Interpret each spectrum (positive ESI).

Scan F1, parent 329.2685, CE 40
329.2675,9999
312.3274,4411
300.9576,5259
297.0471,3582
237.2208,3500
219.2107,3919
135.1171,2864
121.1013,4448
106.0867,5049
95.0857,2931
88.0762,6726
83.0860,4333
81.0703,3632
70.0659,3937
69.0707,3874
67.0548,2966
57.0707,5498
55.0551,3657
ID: By mass alone: 121.1013 C9H13+, 106.0867 C4H12NO2+, 95.0857 C7H11+, 88.0762 C4H10NO+, 83.0860 C6H11+, 81.0703 C6H9+, 70.0659 C4H8N+, 69.0707 C5H9+, 67.0548 C5H7+, 57.0707 C4H9+, 55.0551 C4H7+. Formula: undetermined. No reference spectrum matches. Eluted at 7.8 min.

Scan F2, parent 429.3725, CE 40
429.3725,9999 (C29H49O2+ (precursor))
411.3593,574
359.0274,858
175.1114,657 (C12H15O+)
167.0555,516
157.1014,585 (C12H13+)
145.1009,431 (C11H13+)
133.1007,455 (C10H13+)
119.0854,435 (C9H11+)
109.1009,509 (C8H13+)
107.0860,592 (C8H11+)
95.0860,1238 (C7H11+)
93.0702,590 (C7H9+)
91.0574,518
81.0704,1692 (C6H9+)
73.0473,796
69.0706,706 (C5H9+)
57.0704,479 (C4H9+)
ID: C29H49O2+; most likely C29H48O2 as [M+H]+. No structure assigned. Class: Steroids and steroid derivatives. Eluted at 7.6 min.
Candidates for C29H48O2 [M+H]+, with the chance of each: CCC(CCC(C)C1CCC2C3C(=O)C=C4CC(O)CCC4(C)C3CCC12C)C(C)C, p=0.28 | CCC(CCC(C)C1CCC2C3C(C=O)=C4CC(O)CCC4(C)C3CCC12C)C(C)C, p=0.06 | 1alpha-Hydroxyvitamin D5, C=C1C(=CC=C2CCCC3(C)C2CCC3C(C)CCC(CC)C(C)C)CC(O)CC1O, p=0.03 | Stigmastane-3,6-dione, CCC(CCC(C)C1CCC2C3CC(=O)C4CC(=O)CCC4(C)C3CCC12C)C(C)C, p=0.03 | not listed, p=0.60

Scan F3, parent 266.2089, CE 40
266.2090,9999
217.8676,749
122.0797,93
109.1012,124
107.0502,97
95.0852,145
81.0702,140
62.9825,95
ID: Formula: undetermined. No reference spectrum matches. Eluted at 7.7 min.

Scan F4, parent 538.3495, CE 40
538.3474,2986 (C26H53NO8P+ (precursor))
521.3407,295
520.3400,3591 (C26H51NO7P+ loss of H2O)
520.2607,337
426.1055,188
300.9541,310
288.9229,233
282.2788,319
184.0736,9999 (C5H15NO4P+)
125.0000,2317 (C2H6O4P+)
104.1074,7133 (C5H14NO+)
98.9845,285
90.9769,328
86.0969,3925 (C5H12N+)
81.0707,237
71.0738,327
64.9779,225
60.0814,980 (C3H10N+)
ID: Probably LPC 18:1;O, C26H52NO8P, as [M+H]+. Eluted at 7.7 min.

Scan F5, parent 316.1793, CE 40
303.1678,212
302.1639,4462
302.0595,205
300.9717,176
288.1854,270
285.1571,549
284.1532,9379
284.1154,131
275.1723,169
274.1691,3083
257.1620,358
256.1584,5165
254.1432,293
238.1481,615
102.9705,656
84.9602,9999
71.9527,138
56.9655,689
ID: Losses from the precursor: CH4O to 284.1532, C2H2O to 274.1691, C2H4O2 to 256.1584. Formula: undetermined. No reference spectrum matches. Eluted at 7.8 min.

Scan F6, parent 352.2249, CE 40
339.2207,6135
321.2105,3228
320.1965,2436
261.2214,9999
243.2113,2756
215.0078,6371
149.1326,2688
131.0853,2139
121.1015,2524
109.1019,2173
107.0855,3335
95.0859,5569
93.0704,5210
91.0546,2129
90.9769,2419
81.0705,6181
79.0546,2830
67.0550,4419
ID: By mass alone: 149.1326 C11H17+, 131.0853 C10H11+, 121.1015 C9H13+, 109.1019 C8H13+, 107.0855 C8H11+, 95.0859 C7H11+, 93.0704 C7H9+, 91.0546 C7H7+, 81.0705 C6H9+, 79.0546 C6H7+, 67.0550 C5H7+. Formula: undetermined. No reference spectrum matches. The spectrum may be mixed. Eluted at 7.6 min.

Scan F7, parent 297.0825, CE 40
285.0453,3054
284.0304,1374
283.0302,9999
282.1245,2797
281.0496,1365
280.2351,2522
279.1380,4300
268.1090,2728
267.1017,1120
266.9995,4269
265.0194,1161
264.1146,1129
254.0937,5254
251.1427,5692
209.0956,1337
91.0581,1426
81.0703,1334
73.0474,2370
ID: By mass alone: 81.0703 C6H9+. Formula: undetermined. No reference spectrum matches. The spectrum may be mixed. Eluted at 7.6 min.

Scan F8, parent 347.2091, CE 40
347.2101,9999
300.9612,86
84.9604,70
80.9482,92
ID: The ion is C21H28N2NaO+. Another ion of the same compound would help confirm this. Eluted at 7.8 min.

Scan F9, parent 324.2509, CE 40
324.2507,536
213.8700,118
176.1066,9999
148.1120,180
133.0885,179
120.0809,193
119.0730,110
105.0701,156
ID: Formula: undetermined. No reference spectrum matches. Eluted at 7.8 min.

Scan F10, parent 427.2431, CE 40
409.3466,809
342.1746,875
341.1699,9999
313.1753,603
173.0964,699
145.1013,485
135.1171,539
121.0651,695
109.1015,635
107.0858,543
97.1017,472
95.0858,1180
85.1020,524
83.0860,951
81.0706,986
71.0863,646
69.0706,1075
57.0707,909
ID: By mass alone: 135.1171 C10H15+, 121.0651 C8H9O+, 109.1015 C8H13+, 107.0858 C8H11+, 95.0858 C7H11+, 85.1020 C6H13+, 83.0860 C6H11+, 81.0706 C6H9+, 71.0863 C5H11+, 69.0706 C5H9+, 57.0707 C4H9+. Formula: undetermined. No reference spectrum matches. The spectrum may be mixed. Eluted at 7.8 min.

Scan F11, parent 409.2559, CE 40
409.2505,9999
391.2422,587
341.2046,261
335.1890,1008
321.1671,2763 (C16H26NaO5+ loss of C5H12O)
319.1924,311
317.1808,720
300.9485,268
281.1372,609 (C13H22NaO5+)
269.1354,730 (C12H22NaO5+)
169.0467,419 (C6H10NaO4+)
158.9630,235
156.0386,400
95.0858,325 (C7H11+)
90.9773,691
86.0966,254
81.0701,258 (C6H9+)
80.9481,445
ID: [M+Na]+ of C21H38O6; a weak lead is Tricaproin (C6:0), CCCCCC(=O)OCC(COC(=O)CCCCC)OC(=O)CCCCC or something close to it. The call may need more than this one scan. The spectrum may be mixed. Eluted at 7.6 min.
Candidates for C21H38O6 [M+Na]+, with the chance of each: Tricaproin (C6:0), CCCCCC(=O)OCC(COC(=O)CCCCC)OC(=O)CCCCC, p=0.39 | 2,3-bis(2-ethylbutanoyloxy)propyl 2-ethylbutanoate, CCC(CC)C(=O)OCC(COC(=O)C(CC)CC)OC(=O)C(CC)CC, p=0.04 | 2,3-bis(2-methylpentanoyloxy)propyl 2-methylpentanoate, CCCC(C)C(=O)OCC(COC(=O)C(C)CCC)OC(=O)C(C)CCC, p=0.04 | not listed, p=0.53

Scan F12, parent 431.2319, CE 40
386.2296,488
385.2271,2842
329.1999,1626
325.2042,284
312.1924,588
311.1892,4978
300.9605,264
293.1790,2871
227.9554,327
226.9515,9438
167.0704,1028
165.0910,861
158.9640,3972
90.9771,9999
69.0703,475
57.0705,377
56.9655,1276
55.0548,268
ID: Ion formula probably C19H35N4O5S+. The call may need more than this one scan. Some main peaks are unassigned, so the spectrum may be mixed. The spectrum may be mixed. Eluted at 7.8 min.

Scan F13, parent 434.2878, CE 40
434.2892,9999 (C23H41NNaO5+ (precursor))
403.2613,562
402.2608,4606 (C22H37NNaO4+ loss of CH4O)
402.2005,170
330.8422,156
300.9539,471
289.1805,135
256.1337,124
90.9774,159
56.0284,104
ID: Ion formula probably C23H41NNaO5+. This scan alone may not settle the call. Eluted at 7.6 min.

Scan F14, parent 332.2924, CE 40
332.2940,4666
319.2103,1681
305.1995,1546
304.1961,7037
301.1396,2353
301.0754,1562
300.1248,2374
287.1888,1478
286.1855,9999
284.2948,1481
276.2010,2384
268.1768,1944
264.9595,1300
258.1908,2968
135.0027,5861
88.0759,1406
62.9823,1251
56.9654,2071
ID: By mass alone: 88.0759 C4H10NO+. Formula: undetermined. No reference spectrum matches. The spectrum may be mixed. Eluted at 7.8 min.

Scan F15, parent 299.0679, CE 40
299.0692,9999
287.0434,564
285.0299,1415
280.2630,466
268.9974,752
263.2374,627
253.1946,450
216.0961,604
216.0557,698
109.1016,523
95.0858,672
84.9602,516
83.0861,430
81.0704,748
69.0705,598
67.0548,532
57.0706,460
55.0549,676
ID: By mass alone: 109.1016 C8H13+, 95.0858 C7H11+, 83.0861 C6H11+, 81.0704 C6H9+, 69.0705 C5H9+, 67.0548 C5H7+, 57.0706 C4H9+, 55.0549 C4H7+. Formula: undetermined. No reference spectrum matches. The spectrum may be mixed. Eluted at 7.5 min.

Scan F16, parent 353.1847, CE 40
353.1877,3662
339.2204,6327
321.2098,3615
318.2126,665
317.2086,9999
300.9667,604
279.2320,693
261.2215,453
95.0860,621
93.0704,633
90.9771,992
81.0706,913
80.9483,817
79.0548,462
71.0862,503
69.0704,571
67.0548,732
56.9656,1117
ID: Losses from the precursor: HCl to 317.2086. By mass alone: 95.0860 C7H11+, 93.0704 C7H9+, 81.0706 C6H9+, 71.0862 C5H11+, 69.0704 C5H9+, 67.0548 C5H7+. Formula: undetermined. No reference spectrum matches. The spectrum may be mixed. Eluted at 7.8 min.

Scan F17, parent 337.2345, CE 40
337.2365,9999 (C20H33O4+ (precursor))
320.2950,863
319.2448,1409
221.1340,2744 (C17H17+)
220.1301,1452
216.9001,1485
207.1189,3158
206.1158,2445
181.1033,910
151.0966,904 (C6H15O4+)
95.0861,1986 (C7H11+)
94.0268,1802
93.0702,922 (C7H9+)
81.0704,2477 (C6H9+)
81.0190,2742 (CH5O4+)
69.0708,1259 (C5H9+)
67.0549,1962 (C5H7+)
64.9781,2028
ID: Ion formula probably C20H33O4+. The spectrum may be mixed. Eluted at 7.8 min.

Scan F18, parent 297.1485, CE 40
297.1490,9999 (C19H21O3+ (precursor))
285.0457,407
284.0312,303
283.0304,1793
282.1251,831 (C18H18O3+•)
280.2344,400
279.1381,1142 (C19H19O2+ loss of H2O)
268.1092,712 (C17H16O3+•)
267.1023,268 (C17H15O3+ loss of C2H6)
266.9994,877
264.1149,250 (C18H16O2+•)
254.0937,1382 (C16H14O3+•)
251.1430,1665 (C18H19O+ loss of CH2O2)
237.0914,260 (C16H13O2+ loss of C3H8O)
209.0959,255 (C15H13O+ loss of C4H8O2)
95.0859,258 (C7H11+)
81.0704,284 (C6H9+)
73.0474,443
ID: The ion is C19H21O3+. May be an in-source fragment. The spectrum may be mixed. Eluted at 7.6 min.

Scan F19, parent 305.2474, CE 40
305.2479,6660 (C20H33O2+ (precursor))
300.9808,1080
214.2169,4023
214.1907,1565
127.0390,843
109.0651,9999 (C7H9O+)
107.0857,733 (C8H11+)
98.0605,1938
95.0857,1306 (C7H11+)
95.0495,4056 (C6H7O+)
90.9769,1630
83.0859,754 (C6H11+)
81.0704,2970 (C6H9+)
79.0547,982 (C6H7+)
69.0706,1643 (C5H9+)
67.0550,1588 (C5H7+)
57.0706,724 (C4H9+)
55.0550,1752 (C4H7+)
ID: Ion formula probably C20H33O2+. The spectrum may be mixed. Eluted at 7.7 min.

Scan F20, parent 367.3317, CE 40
367.3311,9999 (C22H43N2O2+ (precursor))
351.3099,537
350.3062,3494 (C22H40NO2+ loss of NH3)
335.2234,1366
335.1792,528
300.9620,563
215.0241,830
214.9833,1136
109.1015,480 (C8H13+)
98.0603,455 (C5H8NO+)
95.0858,734 (C7H11+)
90.9770,624
81.0704,643 (C6H9+)
72.0815,4583 (C4H10N+)
69.0703,548 (C5H9+)
67.0548,564 (C5H7+)
57.0704,554 (C4H9+)
55.0549,861 (C4H7+)
ID: C22H43N2O2+; most likely C22H42N2O2 as [M+H]+. No structure assigned. The spectrum may be mixed. Eluted at 7.6 min.

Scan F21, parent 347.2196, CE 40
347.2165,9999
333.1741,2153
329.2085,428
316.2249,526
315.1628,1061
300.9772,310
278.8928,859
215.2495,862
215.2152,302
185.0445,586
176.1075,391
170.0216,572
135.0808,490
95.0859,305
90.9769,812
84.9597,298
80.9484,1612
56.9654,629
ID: By mass alone: 135.0808 C9H11O+, 95.0859 C7H11+. Formula: undetermined. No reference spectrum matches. Eluted at 7.7 min.

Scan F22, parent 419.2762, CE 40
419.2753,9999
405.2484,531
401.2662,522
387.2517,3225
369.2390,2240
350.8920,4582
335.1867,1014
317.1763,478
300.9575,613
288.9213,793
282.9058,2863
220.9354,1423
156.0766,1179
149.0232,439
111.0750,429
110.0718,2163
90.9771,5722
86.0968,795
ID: Losses from the precursor: CH4O to 387.2517. By mass alone: 156.0766 C6H10N3O2+, 86.0968 C5H12N+. Formula: undetermined. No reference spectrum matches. The spectrum may be mixed. Eluted at 7.8 min.

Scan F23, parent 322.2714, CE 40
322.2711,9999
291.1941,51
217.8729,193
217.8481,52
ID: Ion formula probably C18H37NNaO2+. Another ion of the same compound would help confirm this. Eluted at 7.9 min.

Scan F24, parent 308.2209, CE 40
300.9799,1096
290.2116,6239 (C18H28NO2+ loss of H2O)
277.1802,1320 (C17H25O3+ loss of CH5N)
213.8597,5395
192.1381,9999 (C12H18NO+)
164.1071,4749 (C10H14NO+)
137.0597,1250 (C8H9O2+)
99.0806,1281 (C6H11O+)
98.0605,2748 (C5H8NO+)
97.1015,905 (C7H13+)
95.0857,949 (C7H11+)
93.0700,954 (C7H9+)
83.0858,1017 (C6H11+)
81.0703,1551 (C6H9+)
80.0498,1249 (C5H6N+)
71.0861,2060 (C5H11+)
69.0705,2099 (C5H9+)
55.0550,2784 (C4H7+)
ID: C18H30NO3+; most likely C18H29NO3 as [M+H]+. No structure assigned. Eluted at 7.6 min.

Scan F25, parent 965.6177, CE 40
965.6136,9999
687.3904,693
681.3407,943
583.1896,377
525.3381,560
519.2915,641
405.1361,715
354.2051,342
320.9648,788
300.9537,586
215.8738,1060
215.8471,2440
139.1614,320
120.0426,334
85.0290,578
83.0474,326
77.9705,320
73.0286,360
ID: By mass alone: 85.0290 C4H5O2+, 73.0286 C3H5O2+. Formula: undetermined. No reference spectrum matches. Eluted at 7.7 min.

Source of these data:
Species: Triticum aestivum
Acquired on: Thermo Q Exactive HF-X Orbitrap
Extract: 80% methanol
Strain: Zhoumai 22
Method: positive polarity, C18
Material: grain
This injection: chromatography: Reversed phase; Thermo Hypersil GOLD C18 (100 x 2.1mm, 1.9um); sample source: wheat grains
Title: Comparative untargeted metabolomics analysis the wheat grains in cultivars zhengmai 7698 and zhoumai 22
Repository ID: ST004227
